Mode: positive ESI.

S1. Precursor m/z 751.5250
strong (>30%): 751.520 [C41H77NaO8P+ (precursor)]
medium (5-30%): 605.400 109.101 [C8H13+]
weak (<5%): 483.309 [C23H48O8P+]
Best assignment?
Tentative composition C41H77NaO8P+. (p = 0.53). Retention 7.5 min.

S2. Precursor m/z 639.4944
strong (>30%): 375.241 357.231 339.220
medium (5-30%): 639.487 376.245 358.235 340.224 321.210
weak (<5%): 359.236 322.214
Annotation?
Tentative composition C36H67N2O7+. The call may need more than this one scan. Retention 7.2 min.

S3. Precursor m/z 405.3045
strong (>30%): 151.075 [C9H11O2+]
medium (5-30%): 387.289 [C25H39O3+] 205.119 [C13H17O2+] 192.108 191.106 [C12H15O2+] 152.079
weak (<5%): 403.287 243.180 189.122 177.088 175.108 165.092 139.001 123.081
Which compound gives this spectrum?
Likely 11'-Carboxy-gamma-chromanol, Cc1c(O)cc2c(c1C)OC(C)(CCCC(C)CCCC(C)CCC(=O)O)CC2 or a close isomer (C25H40O4, [M+H]+). Class: Prenol lipids. (p = 0.71). Retention 7.6 min.
Ranked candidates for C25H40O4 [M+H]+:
  11'-Carboxy-gamma-chromanol, Cc1c(O)cc2c(c1C)OC(C)(CCCC(C)CCCC(C)CCC(=O)O)CC2 71%
  not listed 29%

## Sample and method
Organism: Homo sapiens
Acquired on: maXis
Preparation in this study: Fecal extracts analysed by C18 reversed-phase UHPLC coupled to a high-resolution Q-Exactive mass spectrometer.
Clinical group: ulcerative colitis
Material: feces
Data set: IBD Severity Part 2 Human Samples
MassIVE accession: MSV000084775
